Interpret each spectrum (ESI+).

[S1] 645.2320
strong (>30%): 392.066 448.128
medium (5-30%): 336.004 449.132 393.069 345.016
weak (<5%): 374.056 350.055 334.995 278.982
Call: Tentative composition C33H39O13+. What was isolated is the M+2 isotope of that ion. tR 4.0 min.

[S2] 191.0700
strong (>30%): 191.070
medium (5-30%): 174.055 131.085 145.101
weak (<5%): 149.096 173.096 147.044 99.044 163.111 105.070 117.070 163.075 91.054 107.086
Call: Tentative composition C11H11O3+. This scan alone may not settle the call. tR 4.0 min.

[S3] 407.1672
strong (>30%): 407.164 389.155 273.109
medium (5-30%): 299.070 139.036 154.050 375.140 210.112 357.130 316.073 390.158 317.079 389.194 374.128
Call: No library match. No formula scored well. Mass differences fit CH4O to 375.140. Fragments with one fitting formula: 154.050 C7H8NO3+. tR 4.0 min.

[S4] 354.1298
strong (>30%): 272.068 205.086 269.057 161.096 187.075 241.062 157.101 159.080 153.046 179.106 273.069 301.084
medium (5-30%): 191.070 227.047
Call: Tentative composition C14H25ClNO7+. tR 4.0 min.
Peaks:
301.084 C14H18ClO5+
272.068 C12H15ClNO4+
269.057 C13H14ClO4+
241.062 C12H14ClO3+
227.047 C11H12ClO3+
205.086 C12H13O3+
191.070 C11H11O3+
187.075 C12H11O2+
179.106 C11H15O2+
161.096 C11H13O+
159.080 C11H11O+
157.101 C12H13+
153.046 C9H10Cl+

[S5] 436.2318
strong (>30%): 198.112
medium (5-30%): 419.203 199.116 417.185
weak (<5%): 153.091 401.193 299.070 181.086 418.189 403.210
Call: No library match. Candidate ion formulas, none certain: C18H39KNO8+, score 0.68. Under C18H39KNO8+: fragment formulas: 419.203 C18H36KO8+, 401.193 C18H34KO7+, 198.112 C10H16NO3+, 153.091 C9H13O2+. tR 4.0 min.

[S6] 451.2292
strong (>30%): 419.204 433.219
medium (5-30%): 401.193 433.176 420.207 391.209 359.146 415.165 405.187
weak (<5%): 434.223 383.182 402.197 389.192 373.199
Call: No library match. No formula scored well. Mass differences fit H2O to 433.219, CH4O to 419.204, C2H4O2 to 391.209. tR 4.0 min.

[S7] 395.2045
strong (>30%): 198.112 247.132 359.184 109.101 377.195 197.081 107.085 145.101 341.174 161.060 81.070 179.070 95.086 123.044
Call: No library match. No formula scored well. Mass differences fit H2O to 377.195, 2 H2O to 359.184, 3 H2O to 341.174. Fragments with one fitting formula: 145.101 C11H13+, 123.044 C7H7O2+, 109.101 C8H13+, 107.085 C8H11+, 95.086 C7H11+, 81.070 C6H9+. tR 4.0 min.

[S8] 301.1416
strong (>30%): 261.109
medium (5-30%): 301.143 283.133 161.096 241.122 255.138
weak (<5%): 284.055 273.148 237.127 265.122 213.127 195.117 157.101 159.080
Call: Likely formula C16H22O4 ([M+Na]+, ion C16H22NaO4+). This ion alone may not settle the call. tR 4.0 min.
Peaks:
301.143 precursor
261.109 C13H18NaO4+
241.122 C16H17O2+
161.096 C11H13O+

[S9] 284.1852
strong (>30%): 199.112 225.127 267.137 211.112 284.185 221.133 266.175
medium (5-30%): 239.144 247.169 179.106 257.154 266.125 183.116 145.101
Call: Ion formula C15H26NO4+; adduct and structure open. tR 4.0 min.

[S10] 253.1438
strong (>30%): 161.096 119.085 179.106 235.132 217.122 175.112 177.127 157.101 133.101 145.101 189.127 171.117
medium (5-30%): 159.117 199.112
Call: Likely formula C14H20O4 ([M+H]+, ion C14H21O4+). tR 4.0 min.
Peaks:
235.132 C14H19O3+
217.122 C14H17O2+
199.112 C14H15O+
189.127 C13H17O+
179.106 C11H15O2+
177.127 C12H17O+
175.112 C12H15O+
171.117 C13H15+
161.096 C11H13O+
159.117 C12H15+
157.101 C12H13+
145.101 C11H13+
133.101 C10H13+
119.085 C9H11+

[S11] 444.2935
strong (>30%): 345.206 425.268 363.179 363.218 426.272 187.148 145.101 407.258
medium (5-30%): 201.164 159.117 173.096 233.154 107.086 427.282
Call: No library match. No formula scored well. Fragments with one fitting formula: 159.117 C12H15+, 145.101 C11H13+, 107.086 C8H11+. tR 4.0 min.

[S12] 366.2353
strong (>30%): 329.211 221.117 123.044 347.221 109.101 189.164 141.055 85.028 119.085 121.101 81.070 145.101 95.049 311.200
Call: Likely formula C21H32O5 ([M+H]+, ion C21H33O5+). What was isolated is the M+1 isotope of that ion. tR 4.0 min.

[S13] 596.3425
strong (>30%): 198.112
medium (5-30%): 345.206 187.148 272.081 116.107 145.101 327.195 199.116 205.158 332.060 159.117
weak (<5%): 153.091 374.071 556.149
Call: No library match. Candidate ion formulas, none certain: C31H50NO10+, score 0.62. Under C31H50NO10+: fragments: 345.206 C21H29O4+, 332.060 C12H14NO10+, 327.195 C21H27O3+, 205.158 C14H21O+, 198.112 C10H16NO3+, 187.148 C14H19+, 159.117 C12H15+, 153.091 C9H13O2+, 145.101 C11H13+. tR 4.0 min.

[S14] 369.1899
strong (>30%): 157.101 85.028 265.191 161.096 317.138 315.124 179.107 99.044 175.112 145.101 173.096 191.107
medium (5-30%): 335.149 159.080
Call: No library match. No formula scored well. Fragments with one fitting formula: 157.101 C12H13+, 145.101 C11H13+, 99.044 C5H7O2+, 85.028 C4H5O2+. tR 4.1 min.

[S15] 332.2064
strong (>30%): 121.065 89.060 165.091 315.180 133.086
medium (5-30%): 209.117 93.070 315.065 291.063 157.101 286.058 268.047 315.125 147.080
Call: [M+NH4]+ of C16H26O6, probably 2-[2-[2-[2-(2-phenoxyethoxy)ethoxy]ethoxy]ethoxy]ethanol, OCCOCCOCCOCCOCCOc1ccccc1. Likely class: Phenol ethers. tR 4.1 min.
Possible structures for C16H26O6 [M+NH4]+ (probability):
2-[2-[2-[2-(2-phenoxyethoxy)ethoxy]ethoxy]ethoxy]ethanol, OCCOCCOCCOCCOCCOc1ccccc1, p=72%
something else, p=28%
Peaks:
315.180 C16H27O6+
165.091 C10H13O2+
157.101 C12H13+
147.080 C10H11O+
133.086 C6H13O3+
121.065 C8H9O+
93.070 C7H9+
89.060 C4H9O2+

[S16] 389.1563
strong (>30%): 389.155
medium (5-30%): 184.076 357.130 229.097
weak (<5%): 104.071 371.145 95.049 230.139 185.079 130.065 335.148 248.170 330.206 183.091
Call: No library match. No formula scored well. Mass differences fit H2O to 371.145, CH4O to 357.130. Fragments with one fitting formula: 130.065 C9H8N+, 104.071 C4H10NO2+, 95.049 C6H7O+. Commonly read as 130.065 (indole methylene), though other structures fit. tR 4.1 min.

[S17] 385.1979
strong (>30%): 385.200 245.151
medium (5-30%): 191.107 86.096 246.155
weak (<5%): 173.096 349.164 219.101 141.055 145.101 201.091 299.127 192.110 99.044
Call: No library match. No formula scored well. Fragments with one fitting formula: 145.101 C11H13+, 141.055 C7H9O3+, 99.044 C5H7O2+, 86.096 C5H12N+. tR 4.1 min.

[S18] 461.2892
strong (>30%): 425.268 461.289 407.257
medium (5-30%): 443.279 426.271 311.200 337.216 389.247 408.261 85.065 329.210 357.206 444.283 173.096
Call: Likely formula C27H40O6 ([M+H]+, ion C27H41O6+). Likely class: Steroids and steroid derivatives. tR 4.1 min.
Peaks:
461.289 precursor
443.279 C27H39O5+
425.268 C27H37O4+
407.257 C27H35O3+
389.247 C27H33O2+
357.206 C22H29O4+
329.210 C21H29O3+
311.200 C21H27O2+
173.096 C12H13O+
85.065 C5H9O+

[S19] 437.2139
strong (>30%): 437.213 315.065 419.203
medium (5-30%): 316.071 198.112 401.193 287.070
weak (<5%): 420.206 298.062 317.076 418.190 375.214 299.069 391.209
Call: Likely formula C21H34O8 ([M+Na]+, ion C21H34NaO8+). tR 4.1 min.

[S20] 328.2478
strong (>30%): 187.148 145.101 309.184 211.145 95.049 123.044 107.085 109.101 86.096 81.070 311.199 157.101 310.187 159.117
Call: Tentative composition C18H34NO4+. tR 4.1 min.
Peaks:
159.117 C12H15+
157.101 C12H13+
145.101 C11H13+
123.044 C7H7O2+
109.101 C8H13+
107.085 C8H11+
95.049 C6H7O+
81.070 C6H9+

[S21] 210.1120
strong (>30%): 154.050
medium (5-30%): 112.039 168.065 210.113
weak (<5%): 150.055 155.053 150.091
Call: Likely formula C11H15NO3 ([M+H]+, ion C11H16NO3+). tR 4.1 min.
Peaks:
210.113 precursor
168.065 C8H10NO3+
154.050 C7H8NO3+
150.055 C8H8NO2+
112.039 C5H6NO2+

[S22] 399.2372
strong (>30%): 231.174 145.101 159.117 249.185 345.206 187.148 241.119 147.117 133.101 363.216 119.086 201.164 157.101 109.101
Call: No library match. No formula scored well. Mass differences fit 2 H2O to 363.216, 3 H2O to 345.206. Fragments with one fitting formula: 159.117 C12H15+, 157.101 C12H13+, 147.117 C11H15+, 145.101 C11H13+, 133.101 C10H13+, 119.086 C9H11+, 109.101 C8H13+. tR 4.1 min.

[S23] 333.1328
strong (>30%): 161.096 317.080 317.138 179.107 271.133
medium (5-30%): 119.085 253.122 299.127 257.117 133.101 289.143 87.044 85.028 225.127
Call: Tentative composition C18H21O6+. tR 4.1 min.
Peaks:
289.143 C17H21O4+
271.133 C17H19O3+
257.117 C16H17O3+
253.122 C17H17O2+
225.127 C16H17O+
179.107 C11H15O2+
161.096 C11H13O+
133.101 C10H13+
119.085 C9H11+
87.044 C4H7O2+
85.028 C4H5O2+

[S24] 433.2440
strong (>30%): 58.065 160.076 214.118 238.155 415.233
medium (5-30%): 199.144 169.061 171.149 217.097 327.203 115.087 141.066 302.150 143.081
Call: Tentatively CC(C)CC1NC(=O)C(C)N(C)C(=O)CNC(=O)C(C(O)c2ccccc2)N(C)C1=O or a related isomer (C22H32N4O5, [M+H]+). Likely class: Carboxylic acids and derivatives. tR 4.1 min.
Possible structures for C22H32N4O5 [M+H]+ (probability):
CC(C)CC1NC(=O)C(C)N(C)C(=O)CNC(=O)C(C(O)c2ccccc2)N(C)C1=O, p=66%
something else, p=34%
Peaks:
415.233 C22H31N4O4+
327.203 C15H27N4O4+
302.150 C16H20N3O3+
238.155 C12H20N3O2+
217.097 C12H13N2O2+
214.118 C9H16N3O3+
199.144 C10H19N2O2+
171.149 C9H19N2O+
169.061 C7H9N2O3+
160.076 C10H10NO+
143.081 C6H11N2O2+
141.066 C6H9N2O2+
115.087 C5H11N2O+
58.065 C3H8N+

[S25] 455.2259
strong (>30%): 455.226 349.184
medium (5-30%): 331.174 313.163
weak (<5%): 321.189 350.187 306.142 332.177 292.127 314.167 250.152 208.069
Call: Tentatively CC(C)CC1NC(=O)C(C)N(C)C(=O)CNC(=O)C(C(O)c2ccccc2)N(C)C1=O or a related isomer (C22H32N4O5, [M+Na]+). tR 4.1 min.
Possible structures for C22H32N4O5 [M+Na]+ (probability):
CC(C)CC1NC(=O)C(C)N(C)C(=O)CNC(=O)C(C(O)c2ccccc2)N(C)C1=O, p=52%
something else, p=48%
Peaks:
455.226 precursor
349.184 C15H26N4NaO4+
331.174 C15H24N4NaO3+
321.189 C14H26N4NaO3+
313.163 C15H22N4NaO2+
306.142 C13H21N3NaO4+

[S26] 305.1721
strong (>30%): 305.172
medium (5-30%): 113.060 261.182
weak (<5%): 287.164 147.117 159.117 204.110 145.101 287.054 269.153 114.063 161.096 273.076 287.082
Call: Tentative composition C16H26NaO4+. tR 4.1 min.
Peaks:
305.172 precursor
261.182 C15H26NaO2+
161.096 C11H13O+
159.117 C12H15+
147.117 C11H15+
145.101 C11H13+
113.060 C6H9O2+

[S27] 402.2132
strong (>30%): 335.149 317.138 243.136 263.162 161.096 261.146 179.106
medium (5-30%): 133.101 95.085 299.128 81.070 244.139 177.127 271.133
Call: Likely formula C19H28O8 ([M+NH4]+, ion C19H32NO8+). This scan alone may not settle the call. tR 4.2 min.
Peaks:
335.149 C18H23O6+
317.138 C18H21O5+
299.128 C18H19O4+
271.133 C17H19O3+
179.106 C11H15O2+
177.127 C12H17O+
161.096 C11H13O+
133.101 C10H13+
95.085 C7H11+
81.070 C6H9+

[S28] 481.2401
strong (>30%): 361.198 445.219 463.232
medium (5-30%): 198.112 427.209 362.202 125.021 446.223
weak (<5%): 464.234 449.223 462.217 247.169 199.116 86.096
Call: Likely formula C23H38O9 ([M+Na]+, ion C23H38NaO9+). This scan alone may not settle the call. tR 4.2 min.
Peaks:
361.198 C19H30NaO5+
125.021 C4H6NaO3+

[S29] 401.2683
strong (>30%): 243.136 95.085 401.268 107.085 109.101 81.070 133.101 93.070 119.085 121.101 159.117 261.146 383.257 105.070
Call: Ion formula C25H37O4+; adduct and structure open. tR 4.2 min.
Peaks:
401.268 precursor
383.257 C25H35O3+
159.117 C12H15+
133.101 C10H13+
119.085 C9H11+
109.101 C8H13+
107.085 C8H11+
105.070 C8H9+
95.085 C7H11+
93.070 C7H9+
81.070 C6H9+

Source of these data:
Organism: Alternaria
Mass spectrometer: Q Exactive
Study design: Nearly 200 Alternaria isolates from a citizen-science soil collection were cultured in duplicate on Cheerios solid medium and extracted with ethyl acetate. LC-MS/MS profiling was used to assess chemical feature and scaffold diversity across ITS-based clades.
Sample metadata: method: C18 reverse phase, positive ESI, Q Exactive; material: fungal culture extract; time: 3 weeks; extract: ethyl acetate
Dataset: Chemical and Genetic Fungal Diversity
